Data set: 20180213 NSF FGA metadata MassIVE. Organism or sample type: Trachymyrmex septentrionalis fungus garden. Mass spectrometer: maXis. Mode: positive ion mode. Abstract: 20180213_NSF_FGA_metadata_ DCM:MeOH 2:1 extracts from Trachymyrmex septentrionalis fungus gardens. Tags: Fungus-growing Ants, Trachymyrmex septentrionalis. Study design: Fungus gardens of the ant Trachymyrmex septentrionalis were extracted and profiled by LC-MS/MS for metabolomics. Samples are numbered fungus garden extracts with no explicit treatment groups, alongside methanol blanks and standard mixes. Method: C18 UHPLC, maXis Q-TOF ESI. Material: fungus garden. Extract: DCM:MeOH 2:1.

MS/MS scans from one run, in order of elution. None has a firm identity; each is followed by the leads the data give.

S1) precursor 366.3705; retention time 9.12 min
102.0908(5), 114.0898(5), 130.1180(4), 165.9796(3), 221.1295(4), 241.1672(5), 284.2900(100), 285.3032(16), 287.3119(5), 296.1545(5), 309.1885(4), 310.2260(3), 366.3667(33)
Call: Best ion formula, uncertain: C24H48NO+. A better scan would help confirm this. Much of the strong signal is not assigned to this ion.

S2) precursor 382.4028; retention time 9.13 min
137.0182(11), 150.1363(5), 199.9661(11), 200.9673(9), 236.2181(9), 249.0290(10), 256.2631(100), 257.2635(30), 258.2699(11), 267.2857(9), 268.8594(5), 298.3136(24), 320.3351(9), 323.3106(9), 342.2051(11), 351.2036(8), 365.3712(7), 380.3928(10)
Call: Best ion formula, uncertain: C25H52NO+. A better scan would help confirm this. Much of the strong signal is not assigned to this ion.

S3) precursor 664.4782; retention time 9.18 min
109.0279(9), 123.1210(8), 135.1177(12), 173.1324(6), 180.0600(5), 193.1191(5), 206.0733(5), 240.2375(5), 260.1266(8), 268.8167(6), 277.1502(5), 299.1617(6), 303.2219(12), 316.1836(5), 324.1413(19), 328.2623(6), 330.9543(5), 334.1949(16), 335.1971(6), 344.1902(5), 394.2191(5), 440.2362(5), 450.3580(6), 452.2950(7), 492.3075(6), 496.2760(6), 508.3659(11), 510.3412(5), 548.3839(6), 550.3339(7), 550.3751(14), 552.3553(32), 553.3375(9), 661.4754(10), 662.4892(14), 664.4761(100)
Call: Small ions: 173.1324 C13H17+, 135.1177 C10H15+. No confident formula. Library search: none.

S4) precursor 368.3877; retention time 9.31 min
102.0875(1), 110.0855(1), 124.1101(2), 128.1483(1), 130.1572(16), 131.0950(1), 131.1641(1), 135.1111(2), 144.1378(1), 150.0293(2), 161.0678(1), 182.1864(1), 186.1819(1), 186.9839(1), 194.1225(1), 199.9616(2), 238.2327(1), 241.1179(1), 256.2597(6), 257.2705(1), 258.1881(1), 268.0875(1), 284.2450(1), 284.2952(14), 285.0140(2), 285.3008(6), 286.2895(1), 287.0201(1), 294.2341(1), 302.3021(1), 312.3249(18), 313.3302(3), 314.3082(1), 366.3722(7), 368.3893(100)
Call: Ion C24H50NO+, likely [M+H]+ of C24H49NO; structure open. A better scan would help confirm this.
Structure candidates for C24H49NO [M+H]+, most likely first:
30% N-hexyloctadecanamide, CCCCCCCCCCCCCCCCCC(=O)NCCCCCC
4% N-butylicosanamide, CCCCCCCCCCCCCCCCCCCC(=O)NCCCC
3% N-(3,3-dimethylbutyl)octadecanamide, CCCCCCCCCCCCCCCCCC(=O)NCCC(C)(C)C
63% none of these
Annotated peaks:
144.1378 = C8H18NO+
284.2952 = C18H38NO+ loss of C6H12
312.3249 = C20H42NO+ loss of C4H8
368.3893 = C24H50NO+ (precursor)

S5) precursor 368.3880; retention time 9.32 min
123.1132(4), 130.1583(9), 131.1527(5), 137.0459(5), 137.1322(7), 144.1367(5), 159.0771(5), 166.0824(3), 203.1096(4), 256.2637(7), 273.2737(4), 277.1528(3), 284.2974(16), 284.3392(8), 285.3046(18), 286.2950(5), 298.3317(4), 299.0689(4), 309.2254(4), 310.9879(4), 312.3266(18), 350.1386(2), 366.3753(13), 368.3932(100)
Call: Precursor loses C4H8 to 312.3266. Small ions: 137.1322 C10H17+, 131.1527 C7H19N2+, 130.1583 C8H20N+. No confident formula. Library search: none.

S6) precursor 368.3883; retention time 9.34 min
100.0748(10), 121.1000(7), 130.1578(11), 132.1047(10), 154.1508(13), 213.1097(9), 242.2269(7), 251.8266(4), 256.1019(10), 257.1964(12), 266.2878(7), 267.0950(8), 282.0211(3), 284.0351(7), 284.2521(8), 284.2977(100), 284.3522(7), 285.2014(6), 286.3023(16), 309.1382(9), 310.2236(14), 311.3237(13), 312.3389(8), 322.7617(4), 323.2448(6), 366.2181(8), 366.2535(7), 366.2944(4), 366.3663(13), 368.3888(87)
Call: The ion is C24H50NO+. A better scan would help confirm this. Much of the strong signal is not assigned to this ion.

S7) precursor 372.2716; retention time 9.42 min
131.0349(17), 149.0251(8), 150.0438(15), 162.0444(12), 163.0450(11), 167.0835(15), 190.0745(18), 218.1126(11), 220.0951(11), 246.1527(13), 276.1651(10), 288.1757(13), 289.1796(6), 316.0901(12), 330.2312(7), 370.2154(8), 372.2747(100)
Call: Best ion formula, uncertain: C24H38NS+. A better scan would help confirm this.

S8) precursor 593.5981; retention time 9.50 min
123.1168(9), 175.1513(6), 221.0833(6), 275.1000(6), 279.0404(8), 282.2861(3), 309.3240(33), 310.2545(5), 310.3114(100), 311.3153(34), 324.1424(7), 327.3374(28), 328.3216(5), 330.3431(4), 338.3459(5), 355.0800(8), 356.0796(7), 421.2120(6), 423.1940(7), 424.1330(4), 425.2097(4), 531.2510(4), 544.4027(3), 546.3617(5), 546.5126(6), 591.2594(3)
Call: [M+H]+ of C38H76N2O2; probably CCCCCCCCCCCCCCCCCC(=O)NCCNC(=O)CCCCCCCCCCCCCCCCC or a near isomer. Likely class: Fatty Acyls.
Structure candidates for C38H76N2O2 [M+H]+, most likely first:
72% CCCCCCCCCCCCCCCCCC(=O)NCCNC(=O)CCCCCCCCCCCCCCCCC
28% none of these
Annotated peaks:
123.1168 = C9H15+
309.3240 = C20H41N2+
310.3114 = C20H40NO+
327.3374 = C20H43N2O+
328.3216 = C20H42NO2+

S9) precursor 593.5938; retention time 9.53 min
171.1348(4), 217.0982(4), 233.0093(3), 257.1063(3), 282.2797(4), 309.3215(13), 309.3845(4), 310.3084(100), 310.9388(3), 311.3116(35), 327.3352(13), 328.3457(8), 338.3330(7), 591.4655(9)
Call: [M+H]+ of C38H76N2O2; probably CCCCCCCCCCCCCCCCCC(=O)NCCNC(=O)CCCCCCCCCCCCCCCCC or a near isomer. Likely class: Fatty Acyls.
Structure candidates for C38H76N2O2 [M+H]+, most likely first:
72% CCCCCCCCCCCCCCCCCC(=O)NCCNC(=O)CCCCCCCCCCCCCCCCC
28% none of these
Annotated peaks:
282.2797 = C18H36NO+
310.3084 = C20H40NO+
327.3352 = C20H43N2O+

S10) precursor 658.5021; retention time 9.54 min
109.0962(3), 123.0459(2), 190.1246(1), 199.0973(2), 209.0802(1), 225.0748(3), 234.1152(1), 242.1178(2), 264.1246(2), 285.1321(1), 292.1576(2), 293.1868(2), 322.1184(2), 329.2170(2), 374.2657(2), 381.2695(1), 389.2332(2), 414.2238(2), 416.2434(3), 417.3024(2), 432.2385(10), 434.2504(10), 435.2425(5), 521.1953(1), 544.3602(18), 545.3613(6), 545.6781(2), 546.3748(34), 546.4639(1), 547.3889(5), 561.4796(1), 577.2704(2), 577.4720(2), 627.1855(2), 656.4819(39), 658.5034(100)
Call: Tentative formulas, best first: C40H68NO6+ 0.29. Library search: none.

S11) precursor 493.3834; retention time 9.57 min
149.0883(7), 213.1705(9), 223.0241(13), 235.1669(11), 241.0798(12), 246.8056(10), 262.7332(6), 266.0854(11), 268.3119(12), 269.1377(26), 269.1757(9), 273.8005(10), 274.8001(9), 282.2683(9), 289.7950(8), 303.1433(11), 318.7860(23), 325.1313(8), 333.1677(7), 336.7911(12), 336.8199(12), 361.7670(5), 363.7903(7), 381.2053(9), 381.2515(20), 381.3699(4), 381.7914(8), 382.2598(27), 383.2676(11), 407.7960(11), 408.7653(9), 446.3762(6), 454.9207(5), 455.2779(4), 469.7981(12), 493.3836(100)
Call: Best ion formula, uncertain: C28H54NaO5+. A better scan would help confirm this. Much of the strong signal is not assigned to this ion.

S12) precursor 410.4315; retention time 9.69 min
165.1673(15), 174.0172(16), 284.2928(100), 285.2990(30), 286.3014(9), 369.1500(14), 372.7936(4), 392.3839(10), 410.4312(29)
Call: The ion is C27H56NO+. A better scan would help confirm this.
Structure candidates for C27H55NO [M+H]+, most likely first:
7% N-(7-methyloctyl)octadecanamide, CCCCCCCCCCCCCCCCCC(=O)NCCCCCCC(C)C
5% N-nonyloctadecanamide, CCCCCCCCCCCCCCCCCC(=O)NCCCCCCCCC
88% none of these
Annotated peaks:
284.2928 = C18H38NO+
410.4312 = C27H56NO+ (precursor)

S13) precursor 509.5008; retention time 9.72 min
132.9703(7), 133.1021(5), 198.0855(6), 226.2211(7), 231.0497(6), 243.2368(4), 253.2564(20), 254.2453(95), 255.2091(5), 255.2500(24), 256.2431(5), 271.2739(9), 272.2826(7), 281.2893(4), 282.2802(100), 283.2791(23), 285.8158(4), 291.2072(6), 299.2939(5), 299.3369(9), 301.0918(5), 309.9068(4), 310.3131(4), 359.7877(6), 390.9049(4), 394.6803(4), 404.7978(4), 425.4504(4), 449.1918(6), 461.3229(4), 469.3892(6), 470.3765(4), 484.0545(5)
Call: Tentatively N-[2-(tetradecanoylamino)ethyl]hexadecanamide, CCCCCCCCCCCCCCCC(=O)NCCNC(=O)CCCCCCCCCCCCC or a related isomer (C32H64N2O2, [M+H]+). A better scan would help confirm this.
Structure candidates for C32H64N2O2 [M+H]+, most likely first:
70% N-[2-(tetradecanoylamino)ethyl]hexadecanamide, CCCCCCCCCCCCCCCC(=O)NCCNC(=O)CCCCCCCCCCCCC
30% none of these
Annotated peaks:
133.1021 = C10H13+
254.2453 = C16H32NO+
255.2091 = C19H27+
271.2739 = C16H35N2O+
282.2802 = C18H36NO+
299.2939 = C19H39O2+

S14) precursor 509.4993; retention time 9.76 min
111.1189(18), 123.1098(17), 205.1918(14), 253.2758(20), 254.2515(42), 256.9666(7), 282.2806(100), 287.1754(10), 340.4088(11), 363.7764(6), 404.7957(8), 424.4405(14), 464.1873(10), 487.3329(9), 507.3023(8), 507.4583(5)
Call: Ion C32H65N2O2+, likely [M+H]+ of C32H64N2O2; structure open. A better scan would help confirm this.
Structure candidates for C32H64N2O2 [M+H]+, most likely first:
41% N-[2-(tetradecanoylamino)ethyl]hexadecanamide, CCCCCCCCCCCCCCCC(=O)NCCNC(=O)CCCCCCCCCCCCC
59% none of these
Annotated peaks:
205.1918 = C10H25N2O2+
282.2806 = C18H36NO+

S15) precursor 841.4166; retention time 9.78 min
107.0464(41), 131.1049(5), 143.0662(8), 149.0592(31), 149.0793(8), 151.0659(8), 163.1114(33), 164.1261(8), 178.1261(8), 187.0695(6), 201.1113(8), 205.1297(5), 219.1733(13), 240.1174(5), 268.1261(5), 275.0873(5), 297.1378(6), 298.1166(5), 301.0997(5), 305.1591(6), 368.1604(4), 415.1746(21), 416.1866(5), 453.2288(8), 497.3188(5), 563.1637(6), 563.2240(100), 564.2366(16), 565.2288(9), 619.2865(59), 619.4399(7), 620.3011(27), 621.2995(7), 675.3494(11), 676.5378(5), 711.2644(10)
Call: [M+H]+ of C49H60O12; best candidate, uncertain: CC(C)(C)c1cc(CCC(=O)OCC(COC(=O)CCc2ccc(O)cc2)(COC(=O)CCc2ccc(O)cc2)COC(=O)CCc2ccc(O)cc2)cc(C(C)(C)C)c1O. Likely class: Carboxylic acids and derivatives.
Structure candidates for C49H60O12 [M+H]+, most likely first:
61% CC(C)(C)c1cc(CCC(=O)OCC(COC(=O)CCc2ccc(O)cc2)(COC(=O)CCc2ccc(O)cc2)COC(=O)CCc2ccc(O)cc2)cc(C(C)(C)C)c1O
39% none of these
Annotated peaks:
149.0592 = C9H9O2+
149.0793 = C6H13O4+
163.1114 = C11H15O+
201.1113 = C10H17O4+
219.1733 = C15H23O+
301.0997 = C24H13+
305.1591 = C14H25O7+
415.1746 = C23H27O7+
497.3188 = C38H41+
563.2240 = C32H35O9+
619.2865 = C36H43O9+
621.2995 = C36H45O9+

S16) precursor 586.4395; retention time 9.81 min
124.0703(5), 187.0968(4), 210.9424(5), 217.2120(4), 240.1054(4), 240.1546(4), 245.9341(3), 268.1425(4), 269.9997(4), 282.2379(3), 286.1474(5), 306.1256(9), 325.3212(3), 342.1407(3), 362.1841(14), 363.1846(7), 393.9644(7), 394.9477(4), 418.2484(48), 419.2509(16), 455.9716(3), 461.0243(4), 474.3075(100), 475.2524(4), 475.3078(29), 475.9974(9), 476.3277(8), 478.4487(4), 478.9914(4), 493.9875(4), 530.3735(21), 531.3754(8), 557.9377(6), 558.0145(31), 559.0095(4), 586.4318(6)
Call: Best ion formula, uncertain: C36H61NO3P+. A better scan would help confirm this. Much of the strong signal is not assigned to this ion.
